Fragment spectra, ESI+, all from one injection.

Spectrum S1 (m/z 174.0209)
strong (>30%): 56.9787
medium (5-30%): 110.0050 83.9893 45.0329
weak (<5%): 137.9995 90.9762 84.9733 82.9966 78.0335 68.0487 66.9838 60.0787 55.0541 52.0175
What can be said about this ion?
[M+H]+ of C6H7NO3S; best candidate, uncertain: 2-(1-hydroxyethyl)-1,3-thiazole-4-carboxylic acid, CC(O)c1nc(C(=O)O)cs1. Class: Azoles. A better scan would help confirm this. Elutes at 0.6 min.
Possible structures for C6H7NO3S [M+H]+ (probability): 2-(1-hydroxyethyl)-1,3-thiazole-4-carboxylic acid, CC(O)c1nc(C(=O)O)cs1, p=62% | not listed, p=38%

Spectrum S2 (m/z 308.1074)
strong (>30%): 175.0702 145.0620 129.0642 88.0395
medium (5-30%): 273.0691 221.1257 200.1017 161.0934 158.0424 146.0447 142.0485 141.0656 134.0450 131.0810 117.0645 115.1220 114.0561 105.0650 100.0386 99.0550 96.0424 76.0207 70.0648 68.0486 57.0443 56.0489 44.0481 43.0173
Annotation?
Main product ions: 175.0702 C6H11N2O4+, 145.0620 C5H9N2O3+, 129.0642 C5H9N2O2+, 88.0395 C3H6NO2+. [M+H]+ of C10H17N3O8; best candidate, uncertain: Aspergillomarasmine A, NC(CNC(CNC(CC(=O)O)C(=O)O)C(=O)O)C(=O)O. Class: Carboxylic acids and derivatives. Elutes at 0.7 min.
Possible structures for C10H17N3O8 [M+H]+ (probability): Aspergillomarasmine A, NC(CNC(CNC(CC(=O)O)C(=O)O)C(=O)O)C(=O)O, p=58% | NC(CN(CC(=O)O)CC(=O)O)N(CC(=O)O)CC(=O)O, p=4% | not listed, p=38%

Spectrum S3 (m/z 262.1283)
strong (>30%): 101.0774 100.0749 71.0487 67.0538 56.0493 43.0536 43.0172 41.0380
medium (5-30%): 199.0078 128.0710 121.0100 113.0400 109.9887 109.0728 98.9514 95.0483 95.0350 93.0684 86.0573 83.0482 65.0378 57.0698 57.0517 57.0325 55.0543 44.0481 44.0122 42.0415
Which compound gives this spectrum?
Assigned ions: 71.0487 C4H7O+, 67.0538 C5H7+, 56.0493 C3H6N+, 43.0172 C2H3O+. Likely formula C11H19NO6 ([M+H]+, ion C11H20NO6+). Elutes at 0.7 min.

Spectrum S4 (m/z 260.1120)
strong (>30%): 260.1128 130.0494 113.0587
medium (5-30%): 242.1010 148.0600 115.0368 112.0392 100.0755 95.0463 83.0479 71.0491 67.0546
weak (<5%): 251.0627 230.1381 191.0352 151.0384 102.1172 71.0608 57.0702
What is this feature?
Assigned ions: 148.0600 C5H10NO4+, 130.0494 C5H8NO3+, 113.0587 C6H9O2+, 112.0392 C5H6NO2+. Likely formula C11H17NO6 ([M+H]+, ion C11H18NO6+). Elutes at 0.7 min.

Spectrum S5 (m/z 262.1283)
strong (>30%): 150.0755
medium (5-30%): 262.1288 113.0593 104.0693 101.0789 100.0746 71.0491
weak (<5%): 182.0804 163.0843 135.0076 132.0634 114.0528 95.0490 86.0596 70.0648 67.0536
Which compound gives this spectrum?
Likely formula C11H19NO6 ([M+H]+, ion C11H20NO6+). A better scan would help confirm this. Elutes at 0.7 min.

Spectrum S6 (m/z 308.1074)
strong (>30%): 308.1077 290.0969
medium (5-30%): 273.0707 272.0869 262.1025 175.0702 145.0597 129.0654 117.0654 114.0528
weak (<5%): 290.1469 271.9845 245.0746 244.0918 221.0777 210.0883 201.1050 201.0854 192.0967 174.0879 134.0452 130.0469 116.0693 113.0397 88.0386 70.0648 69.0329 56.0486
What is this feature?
Fragment formulas: 290.0969 C10H16N3O7+, 145.0597 C5H9N2O3+. [M+H]+ of C10H17N3O8, probably Aspergillomarasmine A, NC(CNC(CNC(CC(=O)O)C(=O)O)C(=O)O)C(=O)O. Class: Carboxylic acids and derivatives. Elutes at 0.6 min.
Possible structures for C10H17N3O8 [M+H]+ (probability): Aspergillomarasmine A, NC(CNC(CNC(CC(=O)O)C(=O)O)C(=O)O)C(=O)O, p=71% | not listed, p=29%

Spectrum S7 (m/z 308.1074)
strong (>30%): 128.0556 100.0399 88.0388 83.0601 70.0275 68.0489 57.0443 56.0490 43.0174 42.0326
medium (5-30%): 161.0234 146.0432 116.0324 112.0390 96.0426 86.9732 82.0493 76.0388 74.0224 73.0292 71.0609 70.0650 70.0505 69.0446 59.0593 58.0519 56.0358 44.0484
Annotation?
Best ion formula, uncertain: C13H19NNaO6+. Another ion of the same compound would help confirm this. Elutes at 0.7 min.

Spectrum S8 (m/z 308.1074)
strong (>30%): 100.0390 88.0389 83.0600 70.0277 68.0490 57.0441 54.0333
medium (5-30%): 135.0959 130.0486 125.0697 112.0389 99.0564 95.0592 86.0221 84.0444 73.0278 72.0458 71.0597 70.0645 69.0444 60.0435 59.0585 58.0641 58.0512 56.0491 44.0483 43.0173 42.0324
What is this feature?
Fragments: 100.0390 C4H6NO2+, 88.0389 C3H6NO2+, 83.0600 C4H7N2+, 70.0277 C3H4NO+, 68.0490 C4H6N+, 57.0441 C2H5N2+. Likely formula C10H17N3O8 ([M+H]+, ion C10H18N3O8+). Class: Carboxylic acids and derivatives. Elutes at 0.6 min.
Possible structures for C10H17N3O8 [M+H]+ (probability): Aspergillomarasmine A, NC(CNC(CNC(CC(=O)O)C(=O)O)C(=O)O)C(=O)O, p=44% | NC(CNCC(N)C(C(=O)O)C(=O)O)C(C(=O)O)C(=O)O, p=4% | not listed, p=52%

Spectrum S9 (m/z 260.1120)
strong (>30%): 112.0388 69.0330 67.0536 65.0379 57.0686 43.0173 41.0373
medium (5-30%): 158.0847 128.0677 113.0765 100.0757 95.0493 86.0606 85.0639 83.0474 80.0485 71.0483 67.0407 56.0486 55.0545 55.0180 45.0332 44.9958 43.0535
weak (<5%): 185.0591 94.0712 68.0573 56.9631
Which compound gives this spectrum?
Main product ions: 112.0388 C5H6NO2+, 69.0330 C4H5O+, 67.0536 C5H7+, 57.0686 C4H9+, 43.0173 C2H3O+, 41.0373 C3H5+. Best ion formula, uncertain: C11H18NO6+. Elutes at 0.6 min.

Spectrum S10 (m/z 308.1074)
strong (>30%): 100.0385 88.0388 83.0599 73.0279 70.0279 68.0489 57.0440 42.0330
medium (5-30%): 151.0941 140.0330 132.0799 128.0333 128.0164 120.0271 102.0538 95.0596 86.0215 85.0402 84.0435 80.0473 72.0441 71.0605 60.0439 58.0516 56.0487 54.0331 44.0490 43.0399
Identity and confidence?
Fragments: 100.0385 C4H6NO2+, 88.0388 C3H6NO2+, 83.0599 C4H7N2+, 68.0489 C4H6N+, 57.0440 C2H5N2+, 42.0330 C2H4N+. Likely formula C10H17N3O8 ([M+H]+, ion C10H18N3O8+). Class: Carboxylic acids and derivatives. Elutes at 0.6 min.
Possible structures for C10H17N3O8 [M+H]+ (probability): Aspergillomarasmine A, NC(CNC(CNC(CC(=O)O)C(=O)O)C(=O)O)C(=O)O, p=44% | NC(CNCC(N)C(C(=O)O)C(=O)O)C(C(=O)O)C(=O)O, p=4% | not listed, p=52%

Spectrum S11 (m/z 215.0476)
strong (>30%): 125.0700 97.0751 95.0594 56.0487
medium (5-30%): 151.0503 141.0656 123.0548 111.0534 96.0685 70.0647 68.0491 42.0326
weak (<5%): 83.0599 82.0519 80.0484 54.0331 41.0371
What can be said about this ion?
Fragments: 125.0700 C6H9N2O+, 97.0751 C5H9N2+, 95.0594 C5H7N2+. Best ion formula, uncertain: C8H11N2O3S+. Elutes at 0.7 min.

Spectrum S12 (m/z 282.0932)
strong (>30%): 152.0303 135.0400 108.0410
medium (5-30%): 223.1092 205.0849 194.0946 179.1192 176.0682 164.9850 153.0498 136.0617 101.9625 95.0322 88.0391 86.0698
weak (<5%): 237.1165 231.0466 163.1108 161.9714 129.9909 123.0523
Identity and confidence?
Best ion formula, uncertain: C11H17NNaO6+. Another ion of the same compound would help confirm this. Elutes at 0.6 min.

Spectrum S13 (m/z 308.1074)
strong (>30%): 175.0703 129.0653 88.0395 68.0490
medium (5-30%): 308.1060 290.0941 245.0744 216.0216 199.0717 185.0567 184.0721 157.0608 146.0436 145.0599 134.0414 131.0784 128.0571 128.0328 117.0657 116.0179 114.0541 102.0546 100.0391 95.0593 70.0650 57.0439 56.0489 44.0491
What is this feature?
[M+H]+ of C10H17N3O8; best candidate, uncertain: Aspergillomarasmine A, NC(CNC(CNC(CC(=O)O)C(=O)O)C(=O)O)C(=O)O. Class: Carboxylic acids and derivatives. Elutes at 0.6 min.
Possible structures for C10H17N3O8 [M+H]+ (probability): Aspergillomarasmine A, NC(CNC(CNC(CC(=O)O)C(=O)O)C(=O)O)C(=O)O, p=58% | NC(CN(CC(=O)O)CC(=O)O)N(CC(=O)O)CC(=O)O, p=4% | not listed, p=38%

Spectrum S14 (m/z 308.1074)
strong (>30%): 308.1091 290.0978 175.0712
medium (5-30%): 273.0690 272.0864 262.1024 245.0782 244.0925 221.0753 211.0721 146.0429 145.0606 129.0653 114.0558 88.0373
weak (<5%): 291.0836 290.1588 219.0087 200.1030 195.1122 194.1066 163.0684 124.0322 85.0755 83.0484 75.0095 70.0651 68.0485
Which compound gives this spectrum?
Fragment formulas: 290.0978 C10H16N3O7+, 272.0864 C10H14N3O6+, 175.0712 C6H11N2O4+, 146.0429 C5H8NO4+, 145.0606 C5H9N2O3+, 129.0653 C5H9N2O2+. [M+H]+ of C10H17N3O8, probably Aspergillomarasmine A, NC(CNC(CNC(CC(=O)O)C(=O)O)C(=O)O)C(=O)O. Class: Carboxylic acids and derivatives. Elutes at 0.7 min.
Possible structures for C10H17N3O8 [M+H]+ (probability): Aspergillomarasmine A, NC(CNC(CNC(CC(=O)O)C(=O)O)C(=O)O)C(=O)O, p=70% | not listed, p=30%

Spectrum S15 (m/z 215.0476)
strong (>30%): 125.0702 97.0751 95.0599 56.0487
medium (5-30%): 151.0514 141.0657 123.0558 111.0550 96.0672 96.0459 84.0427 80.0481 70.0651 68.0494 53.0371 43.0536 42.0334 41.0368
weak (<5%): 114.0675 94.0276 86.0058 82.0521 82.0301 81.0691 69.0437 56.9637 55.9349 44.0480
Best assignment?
Main product ions: 125.0702 C6H9N2O+, 97.0751 C5H9N2+, 95.0599 C5H7N2+, 56.0487 C3H6N+. Best ion formula, uncertain: C8H11N2O3S+. Elutes at 0.7 min.

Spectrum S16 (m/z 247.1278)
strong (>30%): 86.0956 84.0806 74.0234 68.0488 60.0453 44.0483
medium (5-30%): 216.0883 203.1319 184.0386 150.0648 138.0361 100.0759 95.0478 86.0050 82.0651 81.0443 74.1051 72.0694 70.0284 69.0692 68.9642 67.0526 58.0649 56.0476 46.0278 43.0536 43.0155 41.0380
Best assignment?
Likely formula C10H18N2O5 ([M+H]+, ion C10H19N2O5+). A better scan would help confirm this. Elutes at 0.6 min.
Possible structures for C10H18N2O5 [M+H]+ (probability): beta-Aspartylleucine, CC(C)CC(NC(=O)CC(N)C(=O)O)C(=O)O, p=38% | Asp-Ile, CCC(C)C(NC(=O)C(N)CC(=O)O)C(=O)O, p=3% | not listed, p=59%

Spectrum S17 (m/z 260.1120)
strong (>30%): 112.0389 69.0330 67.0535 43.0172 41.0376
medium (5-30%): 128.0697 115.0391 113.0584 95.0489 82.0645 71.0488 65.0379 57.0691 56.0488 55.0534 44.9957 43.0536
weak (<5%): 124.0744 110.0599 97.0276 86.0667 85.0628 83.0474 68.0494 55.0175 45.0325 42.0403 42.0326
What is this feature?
Best ion formula, uncertain: C11H18NO6+. Elutes at 0.6 min.

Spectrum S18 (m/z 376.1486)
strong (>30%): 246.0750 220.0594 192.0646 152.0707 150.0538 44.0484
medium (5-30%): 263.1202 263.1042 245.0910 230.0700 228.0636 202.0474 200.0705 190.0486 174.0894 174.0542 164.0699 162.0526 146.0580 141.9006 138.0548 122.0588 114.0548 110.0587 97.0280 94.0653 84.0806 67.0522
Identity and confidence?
Formula candidates: C18H22N3O6+ (100% of fragment height). Low-mass fragments fit 84.0806 C5H10N+, 44.0484 C2H6N+. Elutes at 0.6 min.

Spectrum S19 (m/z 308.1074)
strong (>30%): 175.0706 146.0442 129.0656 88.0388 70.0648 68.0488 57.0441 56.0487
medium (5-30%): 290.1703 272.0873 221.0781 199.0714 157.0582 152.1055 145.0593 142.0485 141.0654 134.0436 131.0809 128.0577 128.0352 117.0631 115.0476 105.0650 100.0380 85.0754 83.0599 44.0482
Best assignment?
Assigned ions: 129.0656 C5H9N2O2+, 68.0488 C4H6N+. [M+H]+ of C10H17N3O8; best candidate, uncertain: Aspergillomarasmine A, NC(CNC(CNC(CC(=O)O)C(=O)O)C(=O)O)C(=O)O. Class: Carboxylic acids and derivatives. Elutes at 0.6 min.
Possible structures for C10H17N3O8 [M+H]+ (probability): Aspergillomarasmine A, NC(CNC(CNC(CC(=O)O)C(=O)O)C(=O)O)C(=O)O, p=59% | NC(CN(CC(=O)O)CC(=O)O)N(CC(=O)O)CC(=O)O, p=4% | not listed, p=37%

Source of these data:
Source: Penicillium atrosanguineum
MS platform: 6545 Q-TOF LC/MS
Time: 11 days
Medium: YES
Strain: 34669
Genotype: wild type
Extract: methanol 1:1
Data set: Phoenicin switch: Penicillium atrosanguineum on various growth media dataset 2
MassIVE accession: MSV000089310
